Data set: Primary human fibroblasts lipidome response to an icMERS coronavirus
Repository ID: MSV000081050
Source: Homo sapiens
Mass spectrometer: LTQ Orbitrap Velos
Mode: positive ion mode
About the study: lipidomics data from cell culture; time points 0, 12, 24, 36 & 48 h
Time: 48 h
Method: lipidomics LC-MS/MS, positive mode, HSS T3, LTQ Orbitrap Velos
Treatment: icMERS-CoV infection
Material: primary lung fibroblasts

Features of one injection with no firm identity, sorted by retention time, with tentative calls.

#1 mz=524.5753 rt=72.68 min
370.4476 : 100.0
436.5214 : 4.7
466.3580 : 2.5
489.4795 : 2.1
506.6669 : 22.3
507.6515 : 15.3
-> Ion formula C35H74NO+; adduct and structure open. This scan alone may not settle the call.

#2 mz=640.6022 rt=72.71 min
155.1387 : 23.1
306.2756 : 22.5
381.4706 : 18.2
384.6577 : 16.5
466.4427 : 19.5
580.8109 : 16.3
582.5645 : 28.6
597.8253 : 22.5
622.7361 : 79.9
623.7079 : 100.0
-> Ion formula probably C43H78NO2+. This scan alone may not settle the call.

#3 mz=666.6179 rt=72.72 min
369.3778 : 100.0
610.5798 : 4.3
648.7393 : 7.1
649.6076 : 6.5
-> Ion formula probably C45H80NO2+. This scan alone may not settle the call. Much of the strong signal is not assigned to this ion.

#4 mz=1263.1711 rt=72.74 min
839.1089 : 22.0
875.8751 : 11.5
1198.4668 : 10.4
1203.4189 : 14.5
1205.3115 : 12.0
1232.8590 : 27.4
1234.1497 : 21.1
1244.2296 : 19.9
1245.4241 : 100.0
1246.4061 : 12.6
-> Ion formula probably C86H152NO4+. This ion alone may not settle the call.

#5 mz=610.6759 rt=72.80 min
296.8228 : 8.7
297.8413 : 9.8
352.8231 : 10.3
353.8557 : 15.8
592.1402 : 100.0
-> Reads as inorganic or metal-containing ion. This scan alone may not settle the call. (p = 0.78)

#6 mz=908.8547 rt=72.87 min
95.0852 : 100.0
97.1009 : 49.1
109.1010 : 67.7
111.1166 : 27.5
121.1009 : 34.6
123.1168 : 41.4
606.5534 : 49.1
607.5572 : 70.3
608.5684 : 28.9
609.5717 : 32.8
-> Ion formula probably C57H112NO6+.

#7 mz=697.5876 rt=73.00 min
109.1010 : 2.8
135.1169 : 2.9
147.1167 : 4.1 = C11H15+
149.1323 : 2.7
161.1323 : 4.8 = C12H17+
175.1479 : 2.7
329.2448 : 100.0 = C20H34NaO2+
369.3513 : 12.9 = C27H45+
580.6385 : 13.3
697.5887 : 85.5 = C47H78NaO2+ (precursor)
-> Ion C47H78NaO2+, likely [M+Na]+ of C47H78O2; structure open. Class: Steroids and steroid derivatives. (p = 0.95)

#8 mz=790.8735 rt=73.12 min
184.0734 : 3.0
506.5653 : 0.7 = C35H72N+
520.5817 : 0.8 = C36H74N+
534.5970 : 12.9 = C37H76N+
535.6004 : 4.5
538.5918 : 1.2 = C36H76NO+
562.6282 : 1.0 = C39H80N+
772.8630 : 4.4 = C54H110N+ loss of H2O
773.8672 : 2.4
790.8726 : 100.0 = C54H112NO+ (precursor)
-> [M+H]+ of C54H111NO; a weak lead is N,N-dioctadecyloctadecan-1-amine oxide, CCCCCCCCCCCCCCCCCC[N+]([O-])(CCCCCCCCCCCCCCCCCC)CCCCCCCCCCCCCCCCCC or something close to it. (p = 0.60).
Candidates for C54H111NO [M+H]+, with the chance of each: N,N-dioctadecyloctadecan-1-amine oxide, CCCCCCCCCCCCCCCCCC[N+]([O-])(CCCCCCCCCCCCCCCCCC)CCCCCCCCCCCCCCCCCC, p=0.60; something else, p=0.40

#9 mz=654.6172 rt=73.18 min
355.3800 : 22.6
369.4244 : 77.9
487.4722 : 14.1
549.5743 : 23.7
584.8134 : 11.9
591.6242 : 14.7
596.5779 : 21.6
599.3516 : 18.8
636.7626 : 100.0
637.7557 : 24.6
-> Ion formula probably C44H80NO2+. This scan alone may not settle the call.

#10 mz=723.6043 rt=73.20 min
355.3003 : 100.0 = C25H39O+
356.3248 : 12.0
665.7219 : 3.8
705.8081 : 4.1
706.6477 : 6.0
-> A weak lead: CE 22:4, C49H80O2, [M+Na]+. This scan alone may not settle the call. (p = 0.61)

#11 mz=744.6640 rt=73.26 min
184.0155 : 3.6
369.4104 : 100.0 = C25H53O+
603.6623 : 22.4
726.8478 : 7.5
727.8449 : 13.9
-> A weak lead: CE 24:5, C51H82O2, [M+NH4]+. This scan alone may not settle the call. (p = 0.67)

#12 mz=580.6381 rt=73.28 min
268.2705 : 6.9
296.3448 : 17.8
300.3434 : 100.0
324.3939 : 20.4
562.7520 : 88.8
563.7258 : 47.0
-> Ion formula C39H82NO+; adduct and structure open. This scan alone may not settle the call.

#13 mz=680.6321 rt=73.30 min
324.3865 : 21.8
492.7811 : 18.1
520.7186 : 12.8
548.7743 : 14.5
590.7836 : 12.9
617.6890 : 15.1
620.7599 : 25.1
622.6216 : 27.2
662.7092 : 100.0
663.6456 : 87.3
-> Reads as inorganic or metal-containing ion. (p = 0.65)

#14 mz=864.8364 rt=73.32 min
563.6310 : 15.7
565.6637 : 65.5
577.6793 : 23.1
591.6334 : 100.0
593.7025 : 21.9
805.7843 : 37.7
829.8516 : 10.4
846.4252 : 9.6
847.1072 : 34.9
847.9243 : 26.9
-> Ion formula probably C55H110NO5+.

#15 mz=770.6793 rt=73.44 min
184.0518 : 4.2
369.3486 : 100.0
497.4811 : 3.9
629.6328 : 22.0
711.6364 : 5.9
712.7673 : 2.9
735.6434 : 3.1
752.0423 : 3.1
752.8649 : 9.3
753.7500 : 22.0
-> Ion formula probably C53H88NO2+.

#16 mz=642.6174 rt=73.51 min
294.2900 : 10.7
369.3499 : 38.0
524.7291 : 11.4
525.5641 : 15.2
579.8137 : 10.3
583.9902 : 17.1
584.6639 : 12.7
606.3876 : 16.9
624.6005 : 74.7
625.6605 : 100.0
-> Ion formula probably C43H80NO2+.

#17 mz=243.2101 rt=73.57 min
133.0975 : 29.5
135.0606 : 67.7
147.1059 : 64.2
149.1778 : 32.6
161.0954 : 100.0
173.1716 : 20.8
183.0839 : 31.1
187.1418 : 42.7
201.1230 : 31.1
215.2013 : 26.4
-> Ion formula C18H27+; adduct and structure open. This scan alone may not settle the call. Much of the strong signal is not assigned to this ion.

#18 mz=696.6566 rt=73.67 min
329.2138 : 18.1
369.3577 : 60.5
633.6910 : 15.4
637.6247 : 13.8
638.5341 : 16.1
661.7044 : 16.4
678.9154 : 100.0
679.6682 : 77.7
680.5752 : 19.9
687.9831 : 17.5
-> Reads as inorganic or metal-containing ion. (p = 0.65)

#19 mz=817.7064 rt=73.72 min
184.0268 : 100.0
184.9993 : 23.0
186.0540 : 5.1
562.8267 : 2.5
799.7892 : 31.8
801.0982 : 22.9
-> Ion formula probably C47H96N2O6P+. The selected precursor is its M+2 isotope peak.

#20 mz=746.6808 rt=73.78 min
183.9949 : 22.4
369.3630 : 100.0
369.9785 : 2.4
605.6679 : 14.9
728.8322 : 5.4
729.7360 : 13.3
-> Ion formula probably C51H88NO2+. This scan alone may not settle the call.

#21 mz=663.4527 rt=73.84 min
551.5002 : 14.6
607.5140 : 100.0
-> Ion formula C42H64O4P+; adduct and structure open. This scan alone may not settle the call. Much of the strong signal is not assigned to this ion.

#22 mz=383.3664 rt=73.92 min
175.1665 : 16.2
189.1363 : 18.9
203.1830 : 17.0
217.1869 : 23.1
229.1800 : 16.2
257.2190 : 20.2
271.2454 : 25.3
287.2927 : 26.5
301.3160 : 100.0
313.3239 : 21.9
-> Ion formula C28H47+; adduct and structure open. This scan alone may not settle the call. Much of the strong signal is not assigned to this ion.

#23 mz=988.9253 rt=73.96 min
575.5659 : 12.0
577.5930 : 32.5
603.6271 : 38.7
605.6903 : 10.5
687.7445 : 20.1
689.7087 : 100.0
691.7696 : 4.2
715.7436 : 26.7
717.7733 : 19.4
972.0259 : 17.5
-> Ion formula probably C63H122NO6+.

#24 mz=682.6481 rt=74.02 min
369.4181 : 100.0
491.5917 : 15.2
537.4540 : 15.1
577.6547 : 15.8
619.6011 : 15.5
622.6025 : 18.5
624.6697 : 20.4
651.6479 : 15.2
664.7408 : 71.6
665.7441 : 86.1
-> Reads as inorganic or metal-containing ion. (p = 0.65)

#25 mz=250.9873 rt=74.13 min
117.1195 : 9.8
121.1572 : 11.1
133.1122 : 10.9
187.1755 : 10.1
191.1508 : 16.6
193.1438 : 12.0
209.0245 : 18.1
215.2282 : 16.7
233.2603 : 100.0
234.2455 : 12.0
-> Reads as inorganic or metal-containing ion. This scan alone may not settle the call. (p = 0.78)

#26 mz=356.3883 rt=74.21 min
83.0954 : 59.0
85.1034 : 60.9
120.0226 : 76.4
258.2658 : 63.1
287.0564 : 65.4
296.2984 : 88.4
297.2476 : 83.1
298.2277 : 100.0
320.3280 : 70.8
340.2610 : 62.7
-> Ion formula probably C23H50NO+.

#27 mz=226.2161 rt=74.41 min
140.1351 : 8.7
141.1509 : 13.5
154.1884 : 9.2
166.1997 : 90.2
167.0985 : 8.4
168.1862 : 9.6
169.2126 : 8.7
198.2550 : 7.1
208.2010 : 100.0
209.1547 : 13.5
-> Ion formula probably C14H28NO+. Much of the strong signal is not assigned to this ion.

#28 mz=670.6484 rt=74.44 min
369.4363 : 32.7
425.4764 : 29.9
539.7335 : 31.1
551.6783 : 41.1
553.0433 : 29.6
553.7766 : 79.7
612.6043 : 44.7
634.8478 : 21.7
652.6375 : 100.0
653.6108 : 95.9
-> Ion formula C45H84NO2+; adduct and structure open.

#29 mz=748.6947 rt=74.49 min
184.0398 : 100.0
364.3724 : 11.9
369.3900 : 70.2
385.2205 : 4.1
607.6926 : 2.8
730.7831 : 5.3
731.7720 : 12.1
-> Ion formula probably C51H90NO2+.

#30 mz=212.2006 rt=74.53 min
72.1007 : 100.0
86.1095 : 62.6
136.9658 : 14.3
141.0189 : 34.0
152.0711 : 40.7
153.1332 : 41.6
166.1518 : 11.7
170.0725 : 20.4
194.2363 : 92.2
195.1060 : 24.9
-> Ion formula probably C13H26NO+. Much of the strong signal is not assigned to this ion.
